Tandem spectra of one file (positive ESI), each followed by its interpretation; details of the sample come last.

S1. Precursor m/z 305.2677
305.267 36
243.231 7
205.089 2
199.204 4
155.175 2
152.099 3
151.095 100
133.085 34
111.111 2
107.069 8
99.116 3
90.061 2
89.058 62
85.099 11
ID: Tentatively 2-[2-(2-undecoxyethoxy)ethoxy]ethanol, CCCCCCCCCCCOCCOCCOCCO or a related isomer (C17H36O4, [M+H]+). Confidence 0.68. RT 8.6 min.
Annotated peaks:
107.069 C4H11O3+
151.095 C6H15O4+
199.204 C13H27O+
305.267 C17H37O4+ (precursor)
Chance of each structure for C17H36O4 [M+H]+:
2-[2-(2-undecoxyethoxy)ethoxy]ethanol, CCCCCCCCCCCOCCOCCOCCO 68%
something else 32%

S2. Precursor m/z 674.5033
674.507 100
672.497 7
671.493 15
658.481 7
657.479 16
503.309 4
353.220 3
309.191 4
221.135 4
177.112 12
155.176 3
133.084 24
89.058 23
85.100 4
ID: No formula scored well. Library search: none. RT 8.7 min.

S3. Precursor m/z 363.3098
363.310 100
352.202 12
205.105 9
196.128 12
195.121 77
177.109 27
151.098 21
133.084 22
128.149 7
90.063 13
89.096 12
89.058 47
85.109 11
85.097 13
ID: Low-mass fragments fit 89.096 C5H13O+. No formula scored well. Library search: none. RT 8.7 min.

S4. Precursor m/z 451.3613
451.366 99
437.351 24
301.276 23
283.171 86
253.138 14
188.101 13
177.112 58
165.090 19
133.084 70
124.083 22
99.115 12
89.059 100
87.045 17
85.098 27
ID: Low-mass fragments fit 165.090 C10H13O2+, 99.115 C7H15+, 89.059 C4H9O2+. Often a marker: 89.059 (polyethylene glycol unit); isomers are possible. No formula scored well. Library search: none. RT 8.7 min.

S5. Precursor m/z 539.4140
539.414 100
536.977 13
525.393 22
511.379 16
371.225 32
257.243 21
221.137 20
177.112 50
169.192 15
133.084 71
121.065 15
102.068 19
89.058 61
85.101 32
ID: Likely formula C28H58O9 ([M+H]+, ion C28H59O9+). RT 8.7 min.

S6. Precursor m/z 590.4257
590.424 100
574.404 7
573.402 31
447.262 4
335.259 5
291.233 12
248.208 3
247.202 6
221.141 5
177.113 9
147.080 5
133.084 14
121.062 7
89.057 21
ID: Ion formula probably C31H60NO9+. This ion alone may not settle the call. RT 8.9 min.

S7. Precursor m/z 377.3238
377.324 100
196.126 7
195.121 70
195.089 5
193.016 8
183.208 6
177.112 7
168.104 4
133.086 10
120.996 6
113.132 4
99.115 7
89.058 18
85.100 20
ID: Likely formula C21H44O5 ([M+H]+, ion C21H45O5+). This scan alone may not settle the call. Confidence 0.82. RT 9.0 min.
Annotated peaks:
85.100 C6H13+
113.132 C8H17+
195.121 C8H19O5+
377.324 C21H45O5+ (precursor)
Chance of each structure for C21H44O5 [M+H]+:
2-[2-[2-(2-tridecoxyethoxy)ethoxy]ethoxy]ethanol, CCCCCCCCCCCCCOCCOCCOCCOCCO 30%
2-[2-[2-(2-tridecan-5-yloxyethoxy)ethoxy]ethoxy]ethanol, CCCCCCCCC(CCCC)OCCOCCOCCOCCO 5%
2-[2-[2-(2-tridecan-6-yloxyethoxy)ethoxy]ethoxy]ethanol, CCCCCCCC(CCCCC)OCCOCCOCCOCCO 3%
1-[2-[2-[2-(2-hexoxyethoxy)ethoxy]ethoxy]ethoxy]heptane, CCCCCCCOCCOCCOCCOCCOCCCCCC 3%
2-[2-[2-[2-(11-methyldodecoxy)ethoxy]ethoxy]ethoxy]ethanol, CC(C)CCCCCCCCCCOCCOCCOCCOCCO 3%
something else 56%

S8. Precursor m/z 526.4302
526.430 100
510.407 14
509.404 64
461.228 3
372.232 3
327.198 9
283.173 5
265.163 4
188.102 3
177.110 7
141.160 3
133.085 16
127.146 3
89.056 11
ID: Ion formula probably C27H60NO8+. This ion alone may not settle the call. RT 9.0 min.

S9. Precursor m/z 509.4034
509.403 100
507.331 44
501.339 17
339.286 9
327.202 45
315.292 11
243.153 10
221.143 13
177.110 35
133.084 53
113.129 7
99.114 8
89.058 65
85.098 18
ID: Ion formula probably C27H57O8+. Some main peaks are unassigned, so the spectrum may be mixed. RT 9.0 min.

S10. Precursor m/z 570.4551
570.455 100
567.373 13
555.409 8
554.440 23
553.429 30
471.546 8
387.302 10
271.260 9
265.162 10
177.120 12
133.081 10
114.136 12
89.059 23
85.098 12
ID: Ion formula C29H64NO9+; adduct and structure open. This scan alone may not settle the call. RT 9.1 min.

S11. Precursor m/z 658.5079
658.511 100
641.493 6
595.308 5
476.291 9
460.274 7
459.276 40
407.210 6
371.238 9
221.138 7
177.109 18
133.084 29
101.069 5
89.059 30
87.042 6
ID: Low-mass fragments fit 89.059 C4H9O2+. Often a marker: 89.059 (polyethylene glycol unit); isomers are possible. No formula scored well. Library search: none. RT 9.4 min.

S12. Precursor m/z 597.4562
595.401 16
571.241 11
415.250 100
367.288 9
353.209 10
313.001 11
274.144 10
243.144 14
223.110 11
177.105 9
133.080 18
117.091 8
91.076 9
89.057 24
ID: Ion formula probably C31H65O10+. Confidence 0.78. RT 9.4 min.
Annotated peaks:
91.076 C4H11O2+
223.110 C16H15O+
415.250 C18H39O10+

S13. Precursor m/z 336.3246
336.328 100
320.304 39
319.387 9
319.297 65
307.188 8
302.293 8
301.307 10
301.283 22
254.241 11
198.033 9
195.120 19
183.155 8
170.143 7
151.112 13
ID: Neutral losses: NH3 to 319.297. No formula scored well. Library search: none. RT 9.4 min.

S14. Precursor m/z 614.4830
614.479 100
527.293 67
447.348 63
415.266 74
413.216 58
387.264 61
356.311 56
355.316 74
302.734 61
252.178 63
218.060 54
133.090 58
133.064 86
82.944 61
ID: Ion formula probably C31H68NO10+. This ion alone may not settle the call. Some main peaks are unassigned, so the spectrum may be mixed. RT 9.4 min.

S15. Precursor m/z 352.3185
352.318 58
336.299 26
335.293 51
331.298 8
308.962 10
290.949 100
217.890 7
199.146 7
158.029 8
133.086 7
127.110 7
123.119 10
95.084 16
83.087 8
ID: Ion formula probably C22H42NO2+. This scan alone may not settle the call. RT 9.7 min.

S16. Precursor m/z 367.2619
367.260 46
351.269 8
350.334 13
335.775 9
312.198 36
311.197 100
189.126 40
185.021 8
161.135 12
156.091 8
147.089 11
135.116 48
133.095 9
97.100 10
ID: Ion formula probably C25H35O2+. Confidence 0.81. RT 9.8 min.
Annotated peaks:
97.100 C7H13+
135.116 C10H15+
189.126 C13H17O+
311.197 C21H27O2+ (loss of C4H8)
367.260 C25H35O2+ (precursor)

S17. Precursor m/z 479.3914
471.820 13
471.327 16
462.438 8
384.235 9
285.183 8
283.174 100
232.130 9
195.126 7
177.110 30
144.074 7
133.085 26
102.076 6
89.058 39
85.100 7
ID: Ion formula probably C26H55O7+. The call may need more than this one scan. Confidence 0.58. RT 9.9 min.
Annotated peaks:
85.100 C6H13+
283.174 C12H27O7+
Chance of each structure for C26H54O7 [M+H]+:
3,6,9,12,15,18-Hexaoxadotriacontan-1-ol, CCCCCCCCCCCCCCOCCOCCOCCOCCOCCOCCO 15%
something else 85%

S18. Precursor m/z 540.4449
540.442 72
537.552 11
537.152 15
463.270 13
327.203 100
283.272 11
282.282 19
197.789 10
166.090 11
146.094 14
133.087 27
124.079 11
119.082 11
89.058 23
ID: Ion formula probably C28H62NO8+. This scan alone may not settle the call. RT 9.9 min.

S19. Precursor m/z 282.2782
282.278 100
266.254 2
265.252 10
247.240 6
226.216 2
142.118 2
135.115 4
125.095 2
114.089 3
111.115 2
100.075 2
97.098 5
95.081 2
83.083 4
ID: Ion formula C18H36NO+; adduct and structure open. RT 9.9 min.

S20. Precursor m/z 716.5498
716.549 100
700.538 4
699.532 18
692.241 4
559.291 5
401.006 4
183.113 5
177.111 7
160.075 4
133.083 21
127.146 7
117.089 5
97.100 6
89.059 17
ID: Ion formula probably C36H78NO12+. RT 10.0 min.

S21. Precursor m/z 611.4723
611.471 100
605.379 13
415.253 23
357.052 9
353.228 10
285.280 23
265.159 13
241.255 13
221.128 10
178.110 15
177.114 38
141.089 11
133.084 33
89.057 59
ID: Ion formula probably C32H67O10+. This scan alone may not settle the call. RT 10.0 min.

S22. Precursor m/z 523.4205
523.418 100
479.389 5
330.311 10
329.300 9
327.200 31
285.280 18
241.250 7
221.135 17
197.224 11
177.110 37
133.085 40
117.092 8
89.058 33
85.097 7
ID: Tentatively CCCCCCCCCCCCCCOCCOCCOCCOCCOCCOCCOCCO or a related isomer (C28H58O8, [M+H]+). Confidence 0.51. RT 10.0 min.
Annotated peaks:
241.250 C16H33O+
327.200 C14H31O8+
523.418 C28H59O8+ (precursor)
Chance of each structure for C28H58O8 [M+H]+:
CCCCCCCCCCCCCCOCCOCCOCCOCCOCCOCCOCCO 26%
something else 74%

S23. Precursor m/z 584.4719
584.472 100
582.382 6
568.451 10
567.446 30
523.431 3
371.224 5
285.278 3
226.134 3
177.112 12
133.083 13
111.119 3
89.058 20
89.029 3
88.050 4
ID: Ion formula probably C30H66NO9+. RT 10.0 min.

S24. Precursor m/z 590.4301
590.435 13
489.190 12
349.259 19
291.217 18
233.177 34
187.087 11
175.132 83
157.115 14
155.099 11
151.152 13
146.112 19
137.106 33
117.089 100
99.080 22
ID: Low-mass fragments fit 137.106 C8H13N2+, 99.080 C6H11O+. No formula scored well. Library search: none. RT 10.2 min.

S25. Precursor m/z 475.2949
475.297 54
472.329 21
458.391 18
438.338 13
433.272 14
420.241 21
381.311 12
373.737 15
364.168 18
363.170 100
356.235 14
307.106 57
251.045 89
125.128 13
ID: Ion formula probably C28H44O4P+. This scan alone may not settle the call. Confidence 0.82. RT 10.2 min.
Annotated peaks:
251.045 C12H12O4P+
307.106 C16H20O4P+
363.170 C20H28O4P+
420.241 C24H37O4P+•
475.297 C28H44O4P+ (precursor)

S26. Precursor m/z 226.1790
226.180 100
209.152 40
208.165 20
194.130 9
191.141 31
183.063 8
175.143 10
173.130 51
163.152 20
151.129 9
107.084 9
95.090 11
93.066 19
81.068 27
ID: Neutral losses: NH3 to 209.152, H2O + NH3 to 191.141. Low-mass fragments fit 107.084 C8H11+. Candidate ion formulas, none certain: C13H24NO2+ 0.13. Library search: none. RT 10.6 min.

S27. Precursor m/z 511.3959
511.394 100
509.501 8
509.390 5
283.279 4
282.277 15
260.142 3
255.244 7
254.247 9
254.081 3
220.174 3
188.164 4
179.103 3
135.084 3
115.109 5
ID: Ion formula probably C28H56NaO6+. This ion alone may not settle the call. RT 11.1 min.

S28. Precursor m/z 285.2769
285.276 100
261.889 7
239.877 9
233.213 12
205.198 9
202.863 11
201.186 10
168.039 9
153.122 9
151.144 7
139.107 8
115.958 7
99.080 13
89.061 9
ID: Ion formula C18H37O2+; adduct and structure open. This scan alone may not settle the call. RT 11.2 min.

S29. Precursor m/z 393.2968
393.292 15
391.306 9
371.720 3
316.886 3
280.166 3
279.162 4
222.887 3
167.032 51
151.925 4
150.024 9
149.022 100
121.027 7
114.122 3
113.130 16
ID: Ion formula C22H42NaO4+; adduct and structure open. This ion alone may not settle the call. RT 11.4 min.

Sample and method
Organism listed for the study: Sediment community
Instrument: maXis
This injection: material: sediment extract; method: maXis
Data set: Standards and Controls Relating to Belizean Sediment Metabolome Analysis
